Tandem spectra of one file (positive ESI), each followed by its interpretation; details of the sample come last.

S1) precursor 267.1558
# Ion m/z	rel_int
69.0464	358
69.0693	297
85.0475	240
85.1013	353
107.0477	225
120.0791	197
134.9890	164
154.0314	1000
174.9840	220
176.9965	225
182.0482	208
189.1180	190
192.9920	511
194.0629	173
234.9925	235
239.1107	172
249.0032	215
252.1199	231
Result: Low-mass fragments fit 85.1013 C6H13+, 69.0693 C5H9+.

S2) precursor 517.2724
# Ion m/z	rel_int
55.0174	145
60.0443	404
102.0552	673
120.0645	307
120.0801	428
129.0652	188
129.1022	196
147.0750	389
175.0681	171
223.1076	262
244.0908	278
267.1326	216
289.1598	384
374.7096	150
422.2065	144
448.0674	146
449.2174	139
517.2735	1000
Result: Low-mass fragments fit 129.1022 C6H13N2O+, 102.0552 C4H8NO2+, 60.0443 C2H6NO+, 55.0174 C3H3O+.

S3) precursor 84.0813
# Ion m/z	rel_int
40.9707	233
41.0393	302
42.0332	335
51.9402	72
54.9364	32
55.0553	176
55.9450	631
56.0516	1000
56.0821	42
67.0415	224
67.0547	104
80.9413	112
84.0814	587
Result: Mass differences fit NH3 to 67.0547, C3H6 to 42.0332.

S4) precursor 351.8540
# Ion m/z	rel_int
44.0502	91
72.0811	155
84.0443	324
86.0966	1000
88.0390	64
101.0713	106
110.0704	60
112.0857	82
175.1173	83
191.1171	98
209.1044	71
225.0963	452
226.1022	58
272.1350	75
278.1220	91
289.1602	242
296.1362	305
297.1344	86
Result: Low-mass fragments fit 88.0390 C3H6NO2+, 86.0966 C5H12N+, 84.0443 C4H6NO+, 72.0811 C4H10N+.

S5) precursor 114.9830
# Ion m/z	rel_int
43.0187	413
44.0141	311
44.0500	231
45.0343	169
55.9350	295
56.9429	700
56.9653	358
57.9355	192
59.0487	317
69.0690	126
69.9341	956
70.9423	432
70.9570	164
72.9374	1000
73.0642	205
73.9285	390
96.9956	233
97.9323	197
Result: Likely inorganic or metal-containing ion. (p = 0.80).

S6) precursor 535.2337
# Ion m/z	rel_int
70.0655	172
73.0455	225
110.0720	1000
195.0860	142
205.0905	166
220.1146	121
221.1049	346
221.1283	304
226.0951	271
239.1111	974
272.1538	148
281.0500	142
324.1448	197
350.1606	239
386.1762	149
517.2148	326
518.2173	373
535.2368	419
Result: Ion formula probably C24H35N6O6S+. (p = 0.60).
Annotated peaks: 535.2368 C24H35N6O6S+ precursor | 350.1606 C19H20N5O2+ (C5H15NO4S lost) | 324.1448 C17H18N5O2+ | 281.0500 C16H11NO2S+• | 272.1538 C11H22N5OS+ | 221.1283 C12H17N2O2+ | 221.1049 C12H15NO3+• | 220.1146 C13H18NS+ | 195.0860 C7H15O6+ | 110.0720 C5H8N3+ | 70.0655 C4H8N+
Candidates for C24H34N6O6S [M+H]+, with the chance of each: CSCCC(NC(=O)C(Cc1ccccc1)NC(=O)C(NC(=O)C(N)Cc1cnc[nH]1)C(C)O)C(=O)O (in silico) 7% | CSCCC(NC(=O)C(NC(=O)C(N)Cc1cnc[nH]1)C(C)O)C(=O)NC(Cc1ccccc1)C(=O)O (in silico) 3% | none of these 90%

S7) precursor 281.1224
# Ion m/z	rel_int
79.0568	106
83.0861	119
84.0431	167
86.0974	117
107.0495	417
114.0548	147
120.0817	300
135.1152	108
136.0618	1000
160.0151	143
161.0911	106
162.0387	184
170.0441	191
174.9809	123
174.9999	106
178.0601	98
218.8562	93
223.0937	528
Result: Low-mass fragments fit 136.0618 C5H6N5+, 114.0548 C5H8NO2+.

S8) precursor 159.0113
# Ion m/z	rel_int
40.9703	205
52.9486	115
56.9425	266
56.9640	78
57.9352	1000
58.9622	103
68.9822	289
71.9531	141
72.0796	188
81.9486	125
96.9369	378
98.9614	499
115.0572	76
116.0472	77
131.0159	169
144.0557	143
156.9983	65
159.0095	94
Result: Likely inorganic or metal-containing ion. (p = 0.65).

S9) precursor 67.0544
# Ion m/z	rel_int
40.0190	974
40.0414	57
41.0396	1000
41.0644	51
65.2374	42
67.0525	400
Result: Ion formula probably C5H7+. This scan alone may not settle the call.

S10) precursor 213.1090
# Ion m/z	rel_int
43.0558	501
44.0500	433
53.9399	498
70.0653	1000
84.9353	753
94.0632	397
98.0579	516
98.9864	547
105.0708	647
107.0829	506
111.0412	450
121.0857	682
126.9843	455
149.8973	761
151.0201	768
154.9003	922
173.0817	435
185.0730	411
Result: Low-mass fragments fit 121.0857 C5H13O3+.

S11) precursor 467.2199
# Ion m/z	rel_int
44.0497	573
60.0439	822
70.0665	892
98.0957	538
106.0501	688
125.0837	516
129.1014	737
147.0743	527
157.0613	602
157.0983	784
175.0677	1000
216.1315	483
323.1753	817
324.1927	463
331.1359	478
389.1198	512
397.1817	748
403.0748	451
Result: Low-mass fragments fit 106.0501 C3H8NO3+, 60.0439 C2H6NO+, 44.0497 C2H6N+.

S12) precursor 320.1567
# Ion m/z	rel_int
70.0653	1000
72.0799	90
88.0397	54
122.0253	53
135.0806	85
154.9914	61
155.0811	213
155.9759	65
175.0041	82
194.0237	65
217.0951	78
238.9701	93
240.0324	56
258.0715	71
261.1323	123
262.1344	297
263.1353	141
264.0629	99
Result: Low-mass fragments fit 155.0811 C7H11N2O2+, 135.0806 C9H11O+, 70.0653 C4H8N+.

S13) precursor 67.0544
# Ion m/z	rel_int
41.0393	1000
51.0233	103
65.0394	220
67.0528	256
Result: Ion formula probably C5H7+. (p = 0.89).
Annotated peaks: 51.0233 C4H3+ (CH4 lost) | 41.0393 C3H5+ (C2H2 lost)

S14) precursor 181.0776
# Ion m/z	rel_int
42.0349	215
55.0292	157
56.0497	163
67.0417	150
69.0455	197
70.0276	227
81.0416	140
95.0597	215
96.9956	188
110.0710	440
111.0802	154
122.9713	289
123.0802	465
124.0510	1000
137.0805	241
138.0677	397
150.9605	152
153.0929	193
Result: Low-mass fragments fit 56.0497 C3H6N+, 55.0292 C2H3N2+.

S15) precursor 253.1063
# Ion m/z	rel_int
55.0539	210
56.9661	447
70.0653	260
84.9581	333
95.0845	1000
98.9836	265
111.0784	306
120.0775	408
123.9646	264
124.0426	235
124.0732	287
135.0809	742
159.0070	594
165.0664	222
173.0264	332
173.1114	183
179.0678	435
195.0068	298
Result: Low-mass fragments fit 70.0653 C4H8N+, 55.0539 C4H7+.

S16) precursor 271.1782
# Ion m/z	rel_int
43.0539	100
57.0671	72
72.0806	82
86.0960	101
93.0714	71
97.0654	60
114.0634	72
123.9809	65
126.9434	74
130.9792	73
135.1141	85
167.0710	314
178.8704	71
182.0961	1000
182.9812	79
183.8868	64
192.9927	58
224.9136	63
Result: Low-mass fragments fit 86.0960 C5H12N+, 72.0806 C4H10N+, 43.0539 C3H7+.

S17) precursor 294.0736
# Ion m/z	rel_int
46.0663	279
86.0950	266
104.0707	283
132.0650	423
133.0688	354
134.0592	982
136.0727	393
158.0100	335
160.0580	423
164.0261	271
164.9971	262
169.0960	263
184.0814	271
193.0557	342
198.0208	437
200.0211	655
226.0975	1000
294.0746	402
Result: Low-mass fragments fit 132.0650 C5H10NO3+, 104.0707 C4H10NO2+.

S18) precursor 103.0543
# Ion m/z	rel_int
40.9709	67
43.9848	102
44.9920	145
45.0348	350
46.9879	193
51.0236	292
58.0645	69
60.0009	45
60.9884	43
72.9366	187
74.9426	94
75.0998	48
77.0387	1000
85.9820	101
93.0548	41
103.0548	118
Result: Ion formula probably C8H7+. The call may need more than this one scan. (p = 0.67).
Annotated peaks: 103.0548 C8H7+ precursor | 77.0387 C6H5+ (C2H2 lost) | 51.0236 C4H3+ (C4H4 lost)

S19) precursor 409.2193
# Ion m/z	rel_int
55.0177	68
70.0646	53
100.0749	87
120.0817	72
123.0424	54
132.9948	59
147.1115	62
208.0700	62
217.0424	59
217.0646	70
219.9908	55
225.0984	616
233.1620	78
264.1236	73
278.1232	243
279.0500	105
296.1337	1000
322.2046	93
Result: Ion formula probably C18H29N6O5+.

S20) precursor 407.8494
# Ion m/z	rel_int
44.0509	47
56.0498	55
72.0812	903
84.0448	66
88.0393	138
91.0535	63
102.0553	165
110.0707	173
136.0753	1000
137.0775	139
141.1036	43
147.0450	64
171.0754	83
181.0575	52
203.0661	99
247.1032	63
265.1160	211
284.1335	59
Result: Low-mass fragments fit 136.0753 C8H10NO+, 110.0707 C5H8N3+, 88.0393 C3H6NO2+, 56.0498 C3H6N+.

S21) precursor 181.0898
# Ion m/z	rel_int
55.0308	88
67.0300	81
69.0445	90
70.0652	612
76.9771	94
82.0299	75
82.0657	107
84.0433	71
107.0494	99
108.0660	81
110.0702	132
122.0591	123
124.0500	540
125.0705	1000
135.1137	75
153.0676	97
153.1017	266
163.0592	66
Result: No annotation.

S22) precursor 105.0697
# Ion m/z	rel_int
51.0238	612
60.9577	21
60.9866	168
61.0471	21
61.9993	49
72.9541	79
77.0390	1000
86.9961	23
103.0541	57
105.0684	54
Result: Ion formula probably C8H9+. The call may need more than this one scan. (p = 0.65).
Annotated peaks: 77.0390 C6H5+ (C2H4 lost) | 51.0238 C4H3+ (C4H6 lost)

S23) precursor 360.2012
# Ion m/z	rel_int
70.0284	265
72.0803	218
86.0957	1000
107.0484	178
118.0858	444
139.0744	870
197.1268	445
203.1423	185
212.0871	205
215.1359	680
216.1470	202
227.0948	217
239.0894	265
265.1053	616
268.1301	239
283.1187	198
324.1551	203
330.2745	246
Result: Low-mass fragments fit 118.0858 C5H12NO2+, 72.0803 C4H10N+, 70.0284 C3H4NO+.

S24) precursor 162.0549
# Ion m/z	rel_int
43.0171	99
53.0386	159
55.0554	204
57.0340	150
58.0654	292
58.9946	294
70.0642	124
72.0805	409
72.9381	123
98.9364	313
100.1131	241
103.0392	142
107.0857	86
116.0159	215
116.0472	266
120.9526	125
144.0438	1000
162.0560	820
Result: Ion C9H8NO2+, likely [M+H]+ of C9H7NO2; structure open.

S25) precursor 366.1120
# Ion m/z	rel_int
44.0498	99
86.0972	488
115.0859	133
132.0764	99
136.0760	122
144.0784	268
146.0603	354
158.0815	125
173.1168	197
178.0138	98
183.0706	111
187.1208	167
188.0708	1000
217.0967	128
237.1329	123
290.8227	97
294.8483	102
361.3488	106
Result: Ion C16H20N3O5S+, likely [M+H]+ of C16H19N3O5S; structure open. This scan alone may not settle the call. (p = 0.77).
Annotated peaks: 217.0967 C12H13N2O2+ (C4H7NO3S lost) | 188.0708 C11H10NO2+ (C5H10N2O3S lost) | 183.0706 C9H13NOS+• | 158.0815 C7H12NO3+ | 146.0603 C9H8NO+ | 136.0760 C8H10NO+ | 132.0764 C4H10N3O2+ | 115.0859 C5H11N2O+ | 86.0972 C5H12N+ | 44.0498 C2H6N+

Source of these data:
Organism: Homo sapiens
MS platform: 6545 Q-TOF LC/MS
Study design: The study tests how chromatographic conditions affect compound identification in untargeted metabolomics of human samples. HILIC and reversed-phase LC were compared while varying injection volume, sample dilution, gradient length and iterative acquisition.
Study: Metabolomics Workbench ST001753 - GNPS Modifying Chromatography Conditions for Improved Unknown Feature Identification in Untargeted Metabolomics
